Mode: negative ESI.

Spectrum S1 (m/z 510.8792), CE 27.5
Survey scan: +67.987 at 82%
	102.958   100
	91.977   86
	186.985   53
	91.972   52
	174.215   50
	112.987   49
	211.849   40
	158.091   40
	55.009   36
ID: Likely inorganic or metal-containing ion. RT = 1.2 min

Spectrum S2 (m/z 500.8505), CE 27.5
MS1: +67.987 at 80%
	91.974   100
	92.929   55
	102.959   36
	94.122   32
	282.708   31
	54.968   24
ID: Likely inorganic or metal-containing ion. RT = 1.2 min

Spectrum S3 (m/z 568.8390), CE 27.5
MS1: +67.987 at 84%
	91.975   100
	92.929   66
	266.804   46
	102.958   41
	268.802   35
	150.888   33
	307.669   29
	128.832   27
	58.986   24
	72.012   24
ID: Likely inorganic or metal-containing ion. RT = 1.2 min

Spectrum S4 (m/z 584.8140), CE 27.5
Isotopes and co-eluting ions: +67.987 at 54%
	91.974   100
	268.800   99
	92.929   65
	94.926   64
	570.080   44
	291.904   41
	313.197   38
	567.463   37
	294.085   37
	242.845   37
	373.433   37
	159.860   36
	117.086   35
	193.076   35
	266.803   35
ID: Likely inorganic or metal-containing ion. A better scan would help confirm this. RT = 1.2 min

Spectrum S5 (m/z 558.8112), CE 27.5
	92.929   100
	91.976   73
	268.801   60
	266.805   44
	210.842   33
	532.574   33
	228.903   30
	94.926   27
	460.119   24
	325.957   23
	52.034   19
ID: Likely inorganic or metal-containing ion. The spectrum may be mixed. RT = 1.2 min

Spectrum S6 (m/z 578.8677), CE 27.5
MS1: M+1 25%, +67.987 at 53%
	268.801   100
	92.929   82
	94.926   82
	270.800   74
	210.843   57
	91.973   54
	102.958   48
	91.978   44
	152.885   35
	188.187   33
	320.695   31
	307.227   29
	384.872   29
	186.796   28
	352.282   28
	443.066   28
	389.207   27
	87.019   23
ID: Likely inorganic or metal-containing ion. RT = 1.2 min

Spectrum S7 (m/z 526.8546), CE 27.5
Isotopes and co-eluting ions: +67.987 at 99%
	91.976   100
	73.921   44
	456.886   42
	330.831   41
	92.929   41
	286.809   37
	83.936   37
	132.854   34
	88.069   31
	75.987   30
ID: Likely inorganic or metal-containing ion. RT = 1.2 min

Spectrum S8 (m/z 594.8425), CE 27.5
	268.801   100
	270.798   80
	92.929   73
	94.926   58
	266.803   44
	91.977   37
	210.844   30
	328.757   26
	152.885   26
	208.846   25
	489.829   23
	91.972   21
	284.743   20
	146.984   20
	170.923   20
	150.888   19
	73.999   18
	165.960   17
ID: Likely inorganic or metal-containing ion. The spectrum may be mixed. RT = 1.3 min

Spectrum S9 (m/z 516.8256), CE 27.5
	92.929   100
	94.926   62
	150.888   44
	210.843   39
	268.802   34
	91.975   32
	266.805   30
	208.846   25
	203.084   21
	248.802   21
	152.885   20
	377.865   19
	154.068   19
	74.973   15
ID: Likely inorganic or metal-containing ion. The spectrum may be mixed. RT = 1.3 min

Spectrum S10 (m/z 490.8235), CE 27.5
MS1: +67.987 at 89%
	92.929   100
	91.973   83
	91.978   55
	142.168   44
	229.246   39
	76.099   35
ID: Likely inorganic or metal-containing ion. RT = 1.3 min

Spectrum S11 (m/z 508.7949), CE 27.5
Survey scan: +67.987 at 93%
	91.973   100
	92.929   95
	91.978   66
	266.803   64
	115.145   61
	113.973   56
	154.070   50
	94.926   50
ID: Likely inorganic or metal-containing ion. RT = 1.3 min

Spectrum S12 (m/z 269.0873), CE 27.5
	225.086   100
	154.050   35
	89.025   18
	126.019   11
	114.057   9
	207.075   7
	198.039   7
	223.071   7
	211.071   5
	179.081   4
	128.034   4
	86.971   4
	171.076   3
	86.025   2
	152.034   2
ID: Best ion formula, uncertain: C9H17O9-. A better scan would help confirm this. RT = 1.4 min

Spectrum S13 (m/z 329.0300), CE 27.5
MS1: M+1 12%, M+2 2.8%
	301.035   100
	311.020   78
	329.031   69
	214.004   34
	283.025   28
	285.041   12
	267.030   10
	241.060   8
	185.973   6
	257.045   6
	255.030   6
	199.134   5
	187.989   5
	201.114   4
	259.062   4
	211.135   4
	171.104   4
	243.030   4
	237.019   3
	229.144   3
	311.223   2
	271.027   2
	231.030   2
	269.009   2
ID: Ion formula C16H9O8-; adduct and structure open. A better scan would help confirm this. RT = 1.5 min.
Peak formulas, by exact mass: m/z 257.045 C14H9O5- (C2O3 lost) | m/z 285.041 C15H9O6- (CO2 lost) | m/z 301.035 C15H9O7- (CO lost) | m/z 329.031 C16H9O8- (precursor)

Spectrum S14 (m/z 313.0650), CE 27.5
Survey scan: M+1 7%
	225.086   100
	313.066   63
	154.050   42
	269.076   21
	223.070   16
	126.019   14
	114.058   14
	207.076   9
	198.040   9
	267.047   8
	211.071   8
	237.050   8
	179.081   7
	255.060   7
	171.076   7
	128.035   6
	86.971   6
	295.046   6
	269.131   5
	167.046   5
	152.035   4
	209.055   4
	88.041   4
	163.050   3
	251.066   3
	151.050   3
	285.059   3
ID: [M+Na-2H]- of C10H16N2O8, probably EDTA, O=C(O)CN(CCN(CC(=O)O)CC(=O)O)CC(=O)O. Class: Carboxylic acids and derivatives. Another ion of the same compound would help confirm this. RT = 1.5 min.
Peak formulas, by exact mass: m/z 86.971 NaO4- | m/z 88.041 C3H6NO2- | m/z 114.058 C5H8NO2- (C5H6NNaO6 lost) | m/z 126.019 C3H5NNaO3- (C7H9NO5 lost) | m/z 128.035 C5H6NO3- (C5H8NNaO5 lost) | m/z 154.050 C5H9NNaO3- (C5H5NO5 lost) | m/z 167.046 C7H7N2O3- (C3H7NaO5 lost) | m/z 179.081 C7H12N2NaO2- (C3H2O6 lost) | m/z 198.040 C6H9NNaO5- (C4H5NO3 lost) | m/z 207.076 C8H12N2NaO3- (C2H2O5 lost) | m/z 209.055 C7H10N2NaO4- (C3H4O4 lost) | m/z 211.071 C7H12N2NaO4- (C3H2O4 lost) | m/z 223.070 C8H12N2NaO4- (C2H2O4 lost) | m/z 225.086 C8H14N2NaO4- (C2O4 lost) | m/z 237.050 C8H10N2NaO5- (C2H4O3 lost) | m/z 255.060 C8H12N2NaO6- (C2H2O2 lost) | m/z 269.076 C9H14N2NaO6- (CO2 lost) | m/z 313.066 C10H14N2NaO8- (precursor)

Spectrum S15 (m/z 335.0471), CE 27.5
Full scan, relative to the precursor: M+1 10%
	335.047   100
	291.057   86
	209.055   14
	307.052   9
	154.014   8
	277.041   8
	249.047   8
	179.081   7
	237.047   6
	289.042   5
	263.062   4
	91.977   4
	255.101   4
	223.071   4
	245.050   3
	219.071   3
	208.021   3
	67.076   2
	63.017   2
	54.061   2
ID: Neutral losses: CO to 307.052, CO2 to 291.057. Formula: undetermined. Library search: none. RT = 1.5 min

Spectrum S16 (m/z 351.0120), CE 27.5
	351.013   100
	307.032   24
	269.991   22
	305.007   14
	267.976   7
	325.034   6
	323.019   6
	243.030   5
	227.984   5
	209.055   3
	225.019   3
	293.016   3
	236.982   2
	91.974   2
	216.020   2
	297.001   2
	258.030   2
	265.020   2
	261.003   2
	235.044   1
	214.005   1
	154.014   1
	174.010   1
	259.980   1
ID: Ion formula C16H8NaO8-; adduct and structure open. Another ion of the same compound would help confirm this. RT = 1.5 min

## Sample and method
Sample origin: Mus musculus
Instrument: Thermo Q Exactive Orbitrap
Material: blood plasma
Treatment: dimethyl fumarate
Medium: control diet
This injection: sample source: Plasma; diet: ctrl; chromatography: Reversed phase; Thermo Acclaim C30 (150 x 2.1mm,3um)
Title: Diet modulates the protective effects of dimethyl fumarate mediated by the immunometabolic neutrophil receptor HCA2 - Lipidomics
